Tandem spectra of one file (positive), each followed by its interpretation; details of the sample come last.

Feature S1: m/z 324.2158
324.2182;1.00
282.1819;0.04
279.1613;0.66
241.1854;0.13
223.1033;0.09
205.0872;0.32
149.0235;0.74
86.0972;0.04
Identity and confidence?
Best ion formula, uncertain: C18H30NO4+. The call may need more than this one scan. Eluted at 8.3 min.

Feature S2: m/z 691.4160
691.4193;0.39 "C40H60NaO8+ precursor"
413.2657;1.00 "C24H38NaO4+"
301.1409;0.30 "C16H22NaO4+"
What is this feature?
Ion formula C40H60NaO8+; adduct and structure open. This scan alone may not settle the call. Eluted at 3.4 min.

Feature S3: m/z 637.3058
637.3028;1.00 "C33H51O8P2+ precursor"
581.2415;0.73 "C29H43O8P2+ loss of C4H8"
525.1802;0.27 "C25H35O8P2+ loss of C8H16"
469.1186;0.07 "C21H27O8P2+ loss of C12H24"
393.0866;0.10 "C15H23O8P2+"
337.0239;0.09
What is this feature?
Best ion formula, uncertain: C33H51O8P2+. Another ion of the same compound would help confirm this. Eluted at 2.5 min.

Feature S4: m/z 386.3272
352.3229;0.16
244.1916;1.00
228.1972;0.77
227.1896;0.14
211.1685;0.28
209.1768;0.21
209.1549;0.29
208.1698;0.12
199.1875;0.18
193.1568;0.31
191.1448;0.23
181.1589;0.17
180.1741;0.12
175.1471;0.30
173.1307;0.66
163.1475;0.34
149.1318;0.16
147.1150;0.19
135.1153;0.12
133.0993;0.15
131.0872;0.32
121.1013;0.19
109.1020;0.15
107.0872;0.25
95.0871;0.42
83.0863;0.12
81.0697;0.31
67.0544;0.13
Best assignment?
By mass alone: 121.1013 C9H13+, 109.1020 C8H13+, 83.0863 C6H11+, 81.0697 C6H9+, 67.0544 C5H7+. Formula: undetermined. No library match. Eluted at 3.0 min.

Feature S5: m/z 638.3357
638.3365;0.20 "C33H54NO7P2+ precursor"
621.3090;1.00 "C33H51O7P2+ loss of NH3"
565.2471;0.27 "C29H43O7P2+ loss of C4H11N"
509.1847;0.31 "C25H35O7P2+ loss of C8H19N"
453.1224;0.09 "C21H27O7P2+ loss of C12H27N"
335.1766;0.08
279.1139;0.05
271.2055;0.04 "C19H27O+"
223.0509;0.04
What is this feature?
Best ion formula, uncertain: C33H54NO7P2+. Eluted at 4.6 min.
Candidates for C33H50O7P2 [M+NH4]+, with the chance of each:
CC(C)(C)c1ccc(OP2OCC3(CO2)COP(=O)(Oc2ccc(C(C)(C)C)cc2C(C)(C)C)OC3)c(C(C)(C)C)c1: 0.39
none of these: 0.61

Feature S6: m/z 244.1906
244.1903;1.00 "C13H26NO3+ precursor"
227.2400;0.13
227.1655;0.34 "C13H23O3+ loss of NH3"
227.1297;0.11
226.1799;0.64 "C13H24NO2+ loss of H2O"
209.1830;0.10
209.1530;0.24 "C13H21O2+ loss of H2O + NH3"
208.1710;0.27 "C13H22NO+ loss of 2 H2O"
181.1573;0.22
180.1781;0.06
180.1696;0.11
173.1306;0.06
164.1256;0.07
163.1479;0.29 "C12H19+ loss of CH7NO3"
147.1206;0.09
145.1001;0.11 "C11H13+ loss of C2H13NO3"
143.0553;0.08
143.0171;0.05
133.1072;0.06
131.0835;0.17
128.1036;0.09
121.0989;0.07
97.0668;0.12
95.0856;0.08 "C7H11+ loss of C6H15NO3"
83.0856;0.09 "C6H11+ loss of C7H15NO3"
81.0714;0.18
79.0546;0.11 "C6H7+ loss of C7H19NO3"
55.0563;0.10
Annotation?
C13H26NO3+; most likely C13H25NO3 as [M+H]+. No structure assigned. Eluted at 3.1 min.

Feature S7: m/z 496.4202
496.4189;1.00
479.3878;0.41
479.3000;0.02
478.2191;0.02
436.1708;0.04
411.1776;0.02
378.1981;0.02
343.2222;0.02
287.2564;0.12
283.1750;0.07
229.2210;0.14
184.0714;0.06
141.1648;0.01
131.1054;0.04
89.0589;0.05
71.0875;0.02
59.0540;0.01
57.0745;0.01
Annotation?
Best ion formula, uncertain: C26H58NO7+. Eluted at 2.2 min.

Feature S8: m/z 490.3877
490.3863;1.00 "C30H52NO4+ precursor"
473.3090;0.02
432.2522;0.04
391.2774;0.02
344.3004;0.04
313.2715;0.05 "C19H37O3+ loss of C11H15NO"
100.1124;0.27 "C6H14N+"
99.0901;0.02
88.1127;0.01 "C5H14N+"
83.0876;0.02
55.0551;0.01 "C4H7+"
Which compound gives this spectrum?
Best ion formula, uncertain: C30H52NO4+. Eluted at 3.8 min.

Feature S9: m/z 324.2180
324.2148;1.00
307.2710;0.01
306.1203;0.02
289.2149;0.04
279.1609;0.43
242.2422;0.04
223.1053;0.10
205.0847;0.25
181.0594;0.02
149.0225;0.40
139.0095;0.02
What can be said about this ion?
Losses from the precursor: C2H7N to 279.1609. Tentative formulas, best first: C18H30NO4+ 0.21. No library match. Eluted at 3.5 min.

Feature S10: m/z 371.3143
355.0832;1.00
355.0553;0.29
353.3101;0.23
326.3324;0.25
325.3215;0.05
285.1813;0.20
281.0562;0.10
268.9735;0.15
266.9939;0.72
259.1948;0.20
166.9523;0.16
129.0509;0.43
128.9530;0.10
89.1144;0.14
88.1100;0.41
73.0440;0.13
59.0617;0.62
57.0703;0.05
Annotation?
Ion formula C22H43O4+; adduct and structure open. This scan alone may not settle the call. Eluted at 3.1 min.

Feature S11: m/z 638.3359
638.3347;0.22 "C33H54NO7P2+ precursor"
621.3102;1.00 "C33H51O7P2+ loss of NH3"
565.2473;0.18 "C29H43O7P2+ loss of C4H11N"
509.1842;0.20 "C25H35O7P2+ loss of C8H19N"
453.1232;0.05 "C21H27O7P2+ loss of C12H27N"
335.1773;0.03
Identity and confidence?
Best ion formula, uncertain: C33H54NO7P2+. Eluted at 5.0 min.
Candidates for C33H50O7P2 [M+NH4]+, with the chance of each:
CC(C)(C)c1ccc(OP2OCC3(CO2)COP(=O)(Oc2ccc(C(C)(C)C)cc2C(C)(C)C)OC3)c(C(C)(C)C)c1: 0.39
none of these: 0.61

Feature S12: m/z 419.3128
419.3165;1.00 "C26H43O4+ precursor"
402.3451;0.03
293.1734;0.05 "C17H25O4+ loss of C9H18"
275.1619;0.22
167.0287;0.04
149.0232;0.83 "C8H5O3+"
127.1482;0.11 "C9H19+"
121.0273;0.03
85.1028;0.09
71.0873;0.07
57.0735;0.04
Annotation?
Best ion formula, uncertain: C26H43O4+. Another ion of the same compound would help confirm this. Eluted at 5.0 min.

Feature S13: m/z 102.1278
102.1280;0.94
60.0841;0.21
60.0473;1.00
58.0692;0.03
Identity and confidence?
Best ion formula, uncertain: C6H16N+. Eluted at 7.1 min.

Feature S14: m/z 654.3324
654.3301;0.12 "C33H54NO8P2+ precursor"
638.9630;0.05
637.3043;1.00 "C33H51O8P2+ loss of NH3"
581.2416;0.35 "C29H43O8P2+ loss of C4H11N"
525.1796;0.14 "C25H35O8P2+ loss of C8H19N"
469.1184;0.04 "C21H27O8P2+ loss of C12H27N"
393.0866;0.06 "C15H23O8P2+"
337.0244;0.05
Which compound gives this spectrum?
[M+NH4]+ of C33H50O8P2; best candidate, uncertain: CC(C)(C)c1ccc(OP2(=O)OCC3(CO2)COP(=O)(Oc2ccc(C(C)(C)C)cc2C(C)(C)C)OC3)c(C(C)(C)C)c1. Eluted at 2.7 min.
Candidates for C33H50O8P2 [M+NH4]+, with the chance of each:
CC(C)(C)c1ccc(OP2(=O)OCC3(CO2)COP(=O)(Oc2ccc(C(C)(C)C)cc2C(C)(C)C)OC3)c(C(C)(C)C)c1: 0.63
none of these: 0.37

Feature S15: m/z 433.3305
433.3324;1.00 "C27H45O4+ precursor"
416.2336;0.02
416.2133;0.06
293.1817;0.06
289.1784;0.13 "C18H25O3+ loss of C9H20O"
281.1348;0.03
275.1637;0.13 "C17H23O3+ loss of C10H22O"
167.0302;0.02
149.0241;0.41 "C8H5O3+"
141.1613;0.10
127.1472;0.09 "C9H19+"
120.0904;0.02
119.0822;0.03
99.1186;0.02
85.1027;0.13
71.0882;0.11
57.0740;0.04
What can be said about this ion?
C27H45O4+; most likely C27H44O4 as [M+H]+. No structure assigned. Class: Benzene and substituted derivatives. This scan alone may not settle the call. Eluted at 5.2 min.
Candidates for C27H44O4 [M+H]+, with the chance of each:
2-O-decyl 1-O-nonyl benzene-1,2-dicarboxylate, CCCCCCCCCCOC(=O)c1ccccc1C(=O)OCCCCCCCCC: 0.07
C=CC(C)(C)OC(=O)C(C)C1CCC2C3C(O)CC4CC(O)CCC4(C)C3CCC12C: 0.04
none of these: 0.89

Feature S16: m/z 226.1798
226.1784;1.00 "C13H24NO2+ precursor"
209.1519;0.22
208.1699;0.15 "C13H22NO+ loss of H2O"
191.1412;0.19
180.1742;0.07 "C12H22N+ loss of CH2O2"
173.1314;0.40 "C13H17+ loss of 2 H2O + NH3"
163.1458;0.11
153.0901;0.03 "C9H13O2+ loss of C4H11N"
149.1318;0.11 "C11H17+ loss of C2H7NO2"
147.1152;0.07
145.0966;0.05
143.1519;0.11
131.0851;0.18 "C10H11+ loss of C3H13NO2"
121.1004;0.05 "C9H13+ loss of C4H11NO2"
119.0882;0.04
117.0709;0.05 "C9H9+ loss of C4H15NO2"
107.0858;0.10 "C8H11+ loss of C5H13NO2"
105.0712;0.03
97.0637;0.04 "C6H9O+ loss of C7H15NO"
95.0869;0.14
93.0707;0.07 "C7H9+ loss of C6H15NO2"
91.0546;0.07 "C7H7+ loss of C6H17NO2"
83.0859;0.03 "C6H11+ loss of C7H13NO2"
81.0712;0.14
79.0565;0.09
77.0423;0.03
67.0562;0.09
55.0579;0.04
What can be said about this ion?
Ion formula C13H24NO2+; adduct and structure open. This scan alone may not settle the call. Eluted at 3.0 min.

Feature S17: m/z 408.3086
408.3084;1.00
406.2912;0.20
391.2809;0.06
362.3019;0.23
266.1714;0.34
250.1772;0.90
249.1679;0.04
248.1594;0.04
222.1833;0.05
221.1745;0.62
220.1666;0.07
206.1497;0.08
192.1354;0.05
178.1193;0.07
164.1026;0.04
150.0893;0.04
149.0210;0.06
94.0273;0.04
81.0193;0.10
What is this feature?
Ion formula C24H42NO4+; adduct and structure open. This scan alone may not settle the call. Eluted at 3.0 min.

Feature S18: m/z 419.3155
419.3156;1.00 "C26H43O4+ precursor"
293.1741;0.09 "C17H25O4+ loss of C9H18"
275.1647;0.19 "C17H23O3+ loss of C9H20O"
167.0331;0.04 "C8H7O4+"
149.0226;0.43 "C8H5O3+"
127.1472;0.14 "C9H19+"
85.1015;0.09 "C6H13+"
71.0868;0.14
57.0720;0.05
What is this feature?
Likely Diisononyl phthalate, CC(C)CCCCCCOC(=O)c1ccccc1C(=O)OCCCCCCC(C)C or a close isomer (C26H42O4, [M+H]+). Eluted at 4.7 min.
Candidates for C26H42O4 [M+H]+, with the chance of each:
Diisononyl phthalate, CC(C)CCCCCCOC(=O)c1ccccc1C(=O)OCCCCCCC(C)C: 0.76
Bis(3,5,5-trimethylhexyl) phthalate, CC(CCOC(=O)c1ccccc1C(=O)OCCC(C)CC(C)(C)C)CC(C)(C)C: 0.08
none of these: 0.16

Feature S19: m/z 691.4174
691.4173;0.36 "C40H60NaO8+ precursor"
413.2657;1.00 "C24H38NaO4+"
301.1410;0.29 "C16H22NaO4+"
What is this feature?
Ion formula C40H60NaO8+; adduct and structure open. This scan alone may not settle the call. Eluted at 3.6 min.

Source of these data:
Organism: Homo sapiens
Sample: time: 24 h; strain: HuH-7 Lok; medium: delipidated serum DMEM; material: cultured hepatoma cells; treatment: oleic acid 200 uM; method: positive mode QTOF lipidomics; genotype: PPP1R3B knockdown (shRNA 2640)
Project: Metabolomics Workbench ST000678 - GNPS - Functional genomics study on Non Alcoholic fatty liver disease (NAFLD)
